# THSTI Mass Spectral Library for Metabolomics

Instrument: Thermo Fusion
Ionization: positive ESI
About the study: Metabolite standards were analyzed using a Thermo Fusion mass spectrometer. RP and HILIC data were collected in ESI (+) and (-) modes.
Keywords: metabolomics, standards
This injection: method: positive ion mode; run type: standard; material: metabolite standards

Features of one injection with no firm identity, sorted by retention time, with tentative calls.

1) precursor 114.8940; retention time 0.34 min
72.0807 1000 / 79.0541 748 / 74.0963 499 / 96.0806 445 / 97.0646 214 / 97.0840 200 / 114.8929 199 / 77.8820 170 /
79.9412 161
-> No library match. Formula: undetermined.

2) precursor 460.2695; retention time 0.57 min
119.0854 1000 = C9H11+ / 135.0803 251 = C9H11O+ / 102.0913 109 = C5H12NO+ / 415.2107 97 = C24H31O6+ (loss of C2H7N) / 112.8954 69 / 281.1378 65 = C15H21O5+ / 107.0853 60 = C8H11+ / 216.1224 44 = C10H18NO4+
-> Ion formula probably C26H38NO6+. A better scan would help confirm this.

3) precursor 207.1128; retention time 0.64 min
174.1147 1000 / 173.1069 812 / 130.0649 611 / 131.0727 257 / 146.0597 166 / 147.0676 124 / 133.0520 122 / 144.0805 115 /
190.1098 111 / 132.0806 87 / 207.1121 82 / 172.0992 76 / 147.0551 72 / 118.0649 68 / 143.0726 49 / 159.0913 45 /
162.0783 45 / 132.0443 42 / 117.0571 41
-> Likely formula C11H14N2O2 ([M+H]+, ion C11H15N2O2+).

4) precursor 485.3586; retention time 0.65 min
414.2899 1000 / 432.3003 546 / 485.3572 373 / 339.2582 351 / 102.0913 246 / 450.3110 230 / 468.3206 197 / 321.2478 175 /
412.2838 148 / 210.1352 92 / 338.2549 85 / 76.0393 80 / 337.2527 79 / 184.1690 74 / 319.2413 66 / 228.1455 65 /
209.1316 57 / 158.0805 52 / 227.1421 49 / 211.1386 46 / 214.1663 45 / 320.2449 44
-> The ion is C26H49N2O6+. A better scan would help confirm this.

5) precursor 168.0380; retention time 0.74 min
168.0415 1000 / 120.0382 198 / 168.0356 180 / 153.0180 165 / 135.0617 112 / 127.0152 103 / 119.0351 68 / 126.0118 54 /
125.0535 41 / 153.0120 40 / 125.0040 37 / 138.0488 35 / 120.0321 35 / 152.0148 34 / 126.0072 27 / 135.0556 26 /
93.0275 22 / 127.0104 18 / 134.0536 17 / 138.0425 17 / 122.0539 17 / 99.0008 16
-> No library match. Formula: undetermined.

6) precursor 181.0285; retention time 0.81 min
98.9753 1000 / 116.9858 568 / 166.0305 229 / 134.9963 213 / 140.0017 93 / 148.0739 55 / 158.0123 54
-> Probably not a sample metabolite as such: calcium adduct ion, CaC6H9N2O2+.

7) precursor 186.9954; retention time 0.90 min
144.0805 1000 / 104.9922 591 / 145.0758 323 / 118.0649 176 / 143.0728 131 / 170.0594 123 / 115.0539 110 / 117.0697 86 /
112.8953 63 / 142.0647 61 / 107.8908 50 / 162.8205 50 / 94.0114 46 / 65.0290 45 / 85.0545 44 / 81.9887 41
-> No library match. Formula: undetermined.

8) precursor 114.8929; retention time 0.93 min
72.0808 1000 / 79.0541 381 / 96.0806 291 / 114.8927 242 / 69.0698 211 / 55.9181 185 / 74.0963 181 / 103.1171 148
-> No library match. Formula: undetermined.

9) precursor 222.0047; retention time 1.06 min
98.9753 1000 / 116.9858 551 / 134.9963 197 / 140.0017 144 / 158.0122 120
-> Probably not a sample metabolite as such: calcium adduct ion, CaC6H9NO4Na+.

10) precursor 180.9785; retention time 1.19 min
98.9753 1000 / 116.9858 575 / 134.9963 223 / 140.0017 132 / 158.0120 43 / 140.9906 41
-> Likely inorganic or metal-containing ion.

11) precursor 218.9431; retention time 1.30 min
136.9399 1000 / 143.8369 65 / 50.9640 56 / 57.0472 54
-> Likely inorganic or metal-containing ion.

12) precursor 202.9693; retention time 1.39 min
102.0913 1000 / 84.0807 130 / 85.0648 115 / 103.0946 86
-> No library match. Formula: undetermined.

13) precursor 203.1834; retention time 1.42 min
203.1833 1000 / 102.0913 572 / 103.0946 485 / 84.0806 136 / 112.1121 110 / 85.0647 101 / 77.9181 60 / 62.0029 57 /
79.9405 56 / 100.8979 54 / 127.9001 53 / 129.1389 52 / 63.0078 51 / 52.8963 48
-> Likely 4-Hydroxy-1-(2-hydroxyethyl)-2,2,6,6-tetramethylpiperidine, CC1(C)CC(O)CC(C)(C)N1CCO (C11H23NO2, [M+H]+). Class: Piperidines. The selected precursor is its M+1 isotope peak.

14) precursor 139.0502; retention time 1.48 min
121.0395 1000 = C6H5N2O+ (loss of H2O) / 93.0447 984 = C5H5N2+ (loss of CH2O2) / 139.0500 660 = C6H7N2O2+ (precursor) / 95.0602 226 = C5H7N2+ (loss of CO2) / 80.0162 59 / 58.9132 58 / 52.9693 53 / 95.0220 50 /
82.9285 48 / 73.9871 46 / 81.9528 45
-> Likely Urocanic acid, O=C(O)C=Cc1cnc[nH]1 (C6H6N2O2, [M+H]+).
Candidates for C6H6N2O2 [M+H]+, with the chance of each: Urocanic acid, O=C(O)C=Cc1cnc[nH]1: 0.79 | something else: 0.21

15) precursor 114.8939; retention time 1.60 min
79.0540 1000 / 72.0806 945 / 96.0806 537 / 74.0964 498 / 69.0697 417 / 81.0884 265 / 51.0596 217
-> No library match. Formula: undetermined.

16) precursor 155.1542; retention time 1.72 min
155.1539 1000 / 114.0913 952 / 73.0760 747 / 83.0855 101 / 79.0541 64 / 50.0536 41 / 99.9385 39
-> The ion is C9H19N2+.

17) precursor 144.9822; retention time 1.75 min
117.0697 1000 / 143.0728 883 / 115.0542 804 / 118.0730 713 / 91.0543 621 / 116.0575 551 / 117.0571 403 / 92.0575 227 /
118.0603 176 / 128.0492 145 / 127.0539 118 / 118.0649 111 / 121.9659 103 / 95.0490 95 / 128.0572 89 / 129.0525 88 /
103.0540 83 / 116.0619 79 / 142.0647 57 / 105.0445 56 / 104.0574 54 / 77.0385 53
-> Likely inorganic or metal-containing ion. A better scan would help confirm this.

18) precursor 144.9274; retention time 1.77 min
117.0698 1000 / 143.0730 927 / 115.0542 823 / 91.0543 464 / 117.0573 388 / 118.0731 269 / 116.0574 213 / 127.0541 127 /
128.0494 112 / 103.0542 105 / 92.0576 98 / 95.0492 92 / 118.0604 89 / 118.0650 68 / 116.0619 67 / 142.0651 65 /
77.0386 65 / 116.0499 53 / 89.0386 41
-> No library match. Formula: undetermined.

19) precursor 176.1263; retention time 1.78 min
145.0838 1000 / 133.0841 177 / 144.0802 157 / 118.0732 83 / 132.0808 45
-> The ion is C11H15N2+. The selected precursor is its M+1 isotope peak.

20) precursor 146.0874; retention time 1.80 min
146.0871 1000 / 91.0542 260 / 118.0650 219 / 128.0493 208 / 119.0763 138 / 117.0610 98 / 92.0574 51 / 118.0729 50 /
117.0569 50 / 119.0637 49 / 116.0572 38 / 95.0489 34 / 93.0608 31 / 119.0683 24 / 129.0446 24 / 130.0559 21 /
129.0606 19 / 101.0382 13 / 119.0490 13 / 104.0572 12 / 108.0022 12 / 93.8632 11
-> Ion formula probably C10H10N+. The selected precursor is its M+2 isotope peak.

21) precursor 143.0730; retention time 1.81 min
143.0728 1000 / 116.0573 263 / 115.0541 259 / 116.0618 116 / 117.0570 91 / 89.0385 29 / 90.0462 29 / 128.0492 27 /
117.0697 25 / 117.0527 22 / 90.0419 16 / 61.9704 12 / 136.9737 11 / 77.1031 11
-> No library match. Formula: undetermined. Precursor loses HCN to 116.0618. Small ions: 128.0492 C9H6N+, 115.0541 C9H7+, 89.0385 C7H5+.

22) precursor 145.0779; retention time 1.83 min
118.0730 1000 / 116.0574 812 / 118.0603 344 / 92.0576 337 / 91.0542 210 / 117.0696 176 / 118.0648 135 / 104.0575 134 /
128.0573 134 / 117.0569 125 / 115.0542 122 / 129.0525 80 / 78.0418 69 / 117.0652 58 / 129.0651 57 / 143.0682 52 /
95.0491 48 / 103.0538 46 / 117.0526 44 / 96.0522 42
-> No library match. Formula: undetermined. Small ions: 115.0542 C9H7+, 91.0542 C7H7+.
